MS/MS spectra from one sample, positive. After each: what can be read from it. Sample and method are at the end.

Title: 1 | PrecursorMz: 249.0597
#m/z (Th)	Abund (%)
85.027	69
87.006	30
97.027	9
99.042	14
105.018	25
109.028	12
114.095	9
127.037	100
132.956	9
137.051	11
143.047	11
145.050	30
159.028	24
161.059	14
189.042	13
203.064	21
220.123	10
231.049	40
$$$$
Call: Best ion formula, uncertain: C9H13O8+. Possibly formed in the source. tR 88 s.
Peaks: 85.027 C4H5O2+ (C5H8O6 lost); 87.006 C3H3O3+ (C6H10O5 lost); 97.027 C5H5O2+ (C4H8O6 lost); 99.042 C5H7O2+ (C4H6O6 lost); 105.018 C3H5O4+ (C6H8O4 lost); 109.028 C6H5O2+ (C3H8O6 lost); 127.037 C6H7O3+ (C3H6O5 lost); 145.050 C6H9O4+ (C3H4O4 lost); 159.028 C6H7O5+ (C3H6O3 lost); 231.049 C9H11O7+ (H2O lost)

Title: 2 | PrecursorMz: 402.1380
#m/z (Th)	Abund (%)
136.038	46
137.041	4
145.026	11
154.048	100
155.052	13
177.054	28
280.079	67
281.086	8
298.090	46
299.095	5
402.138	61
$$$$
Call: C17H24NO10+; most likely C17H23NO10 as [M+H]+. No structure assigned. tR 88 s.
Peaks: 136.038 C7H6NO2+; 154.048 C7H8NO3+; 177.054 C10H9O3+; 280.079 C13H14NO6+ (C4H10O4 lost); 281.086 C10H17O9+ (C7H7NO lost); 298.090 C13H16NO7+ (C4H8O3 lost); 402.138 C17H24NO10+ (precursor)
Possible structures for C17H23NO10 [M+H]+ (probability): CC(C)(OC1OC(COC(=O)c2cc(N)ccc2O)C(O)C(O)C1O)C(=O)O (in silico): 0.16; CC(CC(=O)O)OC1OC(COC(=O)c2cc(N)ccc2O)C(O)C(O)C1O (in silico): 0.03; not listed: 0.81

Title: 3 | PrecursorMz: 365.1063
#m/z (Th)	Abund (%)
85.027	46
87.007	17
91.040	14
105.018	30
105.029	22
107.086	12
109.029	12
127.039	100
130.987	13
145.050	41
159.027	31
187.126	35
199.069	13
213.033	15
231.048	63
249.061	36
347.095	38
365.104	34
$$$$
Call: Best ion formula, uncertain: C14H21O11+. tR 90 s.
Peaks: 85.027 C4H5O2+; 87.007 C3H3O3+; 105.018 C3H5O4+; 107.086 C8H11+; 109.029 C6H5O2+; 127.039 C6H7O3+; 145.050 C6H9O4+; 159.027 C6H7O5+; 231.048 C9H11O7+ (C5H10O4 lost); 347.095 C14H19O10+ (H2O lost); 365.104 C14H21O11+ (precursor)

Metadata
Organism or sample type: Citrus sinensis
Mass spectrometer: maXis 4G
Preparation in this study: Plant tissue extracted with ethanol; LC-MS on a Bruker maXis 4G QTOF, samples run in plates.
Sample: strain: Valencia; genotype: rootstock: Swingle; hlb disease rating: 3; material: Roots
Project: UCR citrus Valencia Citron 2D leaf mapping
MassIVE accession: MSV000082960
